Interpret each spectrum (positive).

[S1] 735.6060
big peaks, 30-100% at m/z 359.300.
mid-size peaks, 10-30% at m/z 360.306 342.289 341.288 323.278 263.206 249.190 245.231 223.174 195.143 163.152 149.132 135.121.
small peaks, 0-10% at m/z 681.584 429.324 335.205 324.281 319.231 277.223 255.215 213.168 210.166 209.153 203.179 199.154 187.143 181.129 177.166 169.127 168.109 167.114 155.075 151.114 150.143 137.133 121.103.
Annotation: Small ions: 137.133 C10H17+, 121.103 C9H13+. Eluted at 602 s.

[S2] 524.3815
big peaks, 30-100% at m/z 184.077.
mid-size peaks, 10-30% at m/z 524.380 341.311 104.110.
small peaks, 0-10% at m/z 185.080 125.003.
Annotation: Ranked ion formulas (unconfirmed): C26H54NO9+ (76% of fragment height). If right, neutral C26H53NO9, [M+H]+. Eluted at 608 s.

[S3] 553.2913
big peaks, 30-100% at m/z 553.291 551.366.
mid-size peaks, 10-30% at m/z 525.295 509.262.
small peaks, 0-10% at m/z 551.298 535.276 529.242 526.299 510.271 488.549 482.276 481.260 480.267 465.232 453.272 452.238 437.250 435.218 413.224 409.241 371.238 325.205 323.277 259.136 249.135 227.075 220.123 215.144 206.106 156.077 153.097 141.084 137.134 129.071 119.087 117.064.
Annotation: Precursor loses CO to 525.295. Small ions: 137.134 C10H17+. Eluted at 616 s.

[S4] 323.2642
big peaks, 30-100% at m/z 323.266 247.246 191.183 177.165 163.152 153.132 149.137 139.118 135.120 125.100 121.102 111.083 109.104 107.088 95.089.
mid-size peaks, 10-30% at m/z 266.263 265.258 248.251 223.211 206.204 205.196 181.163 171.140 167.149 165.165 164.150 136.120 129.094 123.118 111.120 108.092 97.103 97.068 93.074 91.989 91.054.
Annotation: Small ions: 123.118 C9H15+, 121.102 C9H13+. Eluted at 619 s.

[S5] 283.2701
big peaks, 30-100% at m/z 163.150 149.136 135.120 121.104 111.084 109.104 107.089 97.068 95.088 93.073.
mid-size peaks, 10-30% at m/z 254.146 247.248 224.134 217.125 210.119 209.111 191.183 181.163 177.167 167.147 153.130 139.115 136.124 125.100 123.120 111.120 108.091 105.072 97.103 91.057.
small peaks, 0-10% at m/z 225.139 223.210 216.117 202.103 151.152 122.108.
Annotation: Precursor loses 2 H2O to 247.248. Eluted at 634 s.

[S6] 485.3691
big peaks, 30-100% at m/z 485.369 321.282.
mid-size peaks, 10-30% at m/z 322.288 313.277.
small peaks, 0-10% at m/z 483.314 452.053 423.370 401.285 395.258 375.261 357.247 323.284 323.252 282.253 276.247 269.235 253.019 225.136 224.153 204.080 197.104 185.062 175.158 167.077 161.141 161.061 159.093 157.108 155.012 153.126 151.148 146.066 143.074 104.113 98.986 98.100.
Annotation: Small ions: 161.141 C6H17N4O+. Eluted at 635 s.

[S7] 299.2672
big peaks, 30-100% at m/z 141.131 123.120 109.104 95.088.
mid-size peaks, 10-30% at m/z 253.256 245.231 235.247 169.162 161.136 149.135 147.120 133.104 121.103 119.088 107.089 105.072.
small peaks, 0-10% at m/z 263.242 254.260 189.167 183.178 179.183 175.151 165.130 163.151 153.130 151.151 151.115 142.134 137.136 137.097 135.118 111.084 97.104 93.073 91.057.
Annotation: No confident match or formula. Eluted at 641 s.

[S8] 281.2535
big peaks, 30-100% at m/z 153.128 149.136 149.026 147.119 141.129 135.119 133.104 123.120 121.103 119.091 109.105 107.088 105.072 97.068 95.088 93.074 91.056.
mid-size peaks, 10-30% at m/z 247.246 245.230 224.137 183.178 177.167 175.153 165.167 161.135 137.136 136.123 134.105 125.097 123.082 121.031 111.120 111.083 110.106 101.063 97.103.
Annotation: The ion at 141.129 would be the monomer if this is a proton-bound dimer. Eluted at 642 s.

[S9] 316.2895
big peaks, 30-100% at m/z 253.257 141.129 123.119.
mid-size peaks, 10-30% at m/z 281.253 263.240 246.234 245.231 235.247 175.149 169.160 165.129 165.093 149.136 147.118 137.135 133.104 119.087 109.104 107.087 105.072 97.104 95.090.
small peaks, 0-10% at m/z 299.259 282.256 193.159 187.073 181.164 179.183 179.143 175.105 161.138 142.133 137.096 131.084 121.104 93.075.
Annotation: Precursor loses H2O + NH3 to 281.253. Small ions: 169.160 C11H21O+, 141.129 C9H17O+, 107.087 C8H11+. Eluted at 648 s.

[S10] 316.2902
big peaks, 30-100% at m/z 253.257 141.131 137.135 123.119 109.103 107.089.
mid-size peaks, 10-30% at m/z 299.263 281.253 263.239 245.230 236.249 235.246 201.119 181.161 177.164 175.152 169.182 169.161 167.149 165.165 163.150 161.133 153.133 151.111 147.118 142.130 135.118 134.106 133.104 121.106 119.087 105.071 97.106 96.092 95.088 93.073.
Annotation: Precursor loses NH3 to 299.263, H2O + NH3 to 281.253. Eluted at 649 s.

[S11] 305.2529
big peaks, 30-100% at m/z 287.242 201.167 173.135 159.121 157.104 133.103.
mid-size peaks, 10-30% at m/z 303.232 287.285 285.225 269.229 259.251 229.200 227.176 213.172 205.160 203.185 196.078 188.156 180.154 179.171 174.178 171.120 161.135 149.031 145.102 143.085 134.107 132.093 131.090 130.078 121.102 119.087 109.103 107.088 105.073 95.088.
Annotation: Precursor loses H2O to 287.242. Eluted at 649 s.

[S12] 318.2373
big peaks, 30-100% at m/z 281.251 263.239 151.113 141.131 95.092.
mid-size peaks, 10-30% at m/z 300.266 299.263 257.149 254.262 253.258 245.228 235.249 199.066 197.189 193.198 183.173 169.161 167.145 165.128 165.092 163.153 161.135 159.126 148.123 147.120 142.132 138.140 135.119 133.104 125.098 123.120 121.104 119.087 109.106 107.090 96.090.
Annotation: Small ions: 167.145 C11H19O+. Eluted at 650 s.

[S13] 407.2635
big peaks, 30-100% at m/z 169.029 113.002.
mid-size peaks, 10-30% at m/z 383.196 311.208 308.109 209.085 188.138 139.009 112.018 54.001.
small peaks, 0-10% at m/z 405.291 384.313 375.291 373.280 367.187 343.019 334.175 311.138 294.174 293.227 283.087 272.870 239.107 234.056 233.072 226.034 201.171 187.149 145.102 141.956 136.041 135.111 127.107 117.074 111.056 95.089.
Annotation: Small ions: 135.111 C5H15N2O2+, 111.056 C5H7N2O+. Eluted at 657 s.

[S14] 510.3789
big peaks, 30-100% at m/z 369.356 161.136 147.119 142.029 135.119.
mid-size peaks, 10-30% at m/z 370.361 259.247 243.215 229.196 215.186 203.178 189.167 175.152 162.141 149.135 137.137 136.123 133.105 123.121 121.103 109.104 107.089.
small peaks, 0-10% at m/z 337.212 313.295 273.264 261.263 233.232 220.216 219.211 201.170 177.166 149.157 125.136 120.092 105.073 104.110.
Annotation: Precursor loses C2H8NO4P to 369.356. Small ions: 121.103 C9H13+. Eluted at 660 s.

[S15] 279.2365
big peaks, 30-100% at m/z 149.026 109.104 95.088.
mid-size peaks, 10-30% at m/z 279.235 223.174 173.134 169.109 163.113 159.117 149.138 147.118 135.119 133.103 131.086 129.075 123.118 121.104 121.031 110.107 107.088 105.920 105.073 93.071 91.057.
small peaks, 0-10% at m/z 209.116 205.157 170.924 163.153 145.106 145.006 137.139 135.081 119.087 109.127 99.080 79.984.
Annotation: Precursor loses C4H8 to 223.174. Eluted at 672 s.

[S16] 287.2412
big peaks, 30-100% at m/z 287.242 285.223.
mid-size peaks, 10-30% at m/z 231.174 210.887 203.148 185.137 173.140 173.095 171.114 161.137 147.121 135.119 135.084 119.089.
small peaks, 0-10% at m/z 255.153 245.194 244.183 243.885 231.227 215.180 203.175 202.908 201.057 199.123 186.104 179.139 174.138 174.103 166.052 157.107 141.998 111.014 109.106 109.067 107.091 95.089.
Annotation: Precursor loses C3H6 to 245.194. Small ions: 109.067 C7H9O+. Eluted at 686 s.

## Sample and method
Source: Homo sapiens
Acquired on: maXis
Study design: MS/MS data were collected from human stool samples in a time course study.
Material: stool
Method: maXis instrument, MS/MS
Study: Human Stool Study from Human Stool
MassIVE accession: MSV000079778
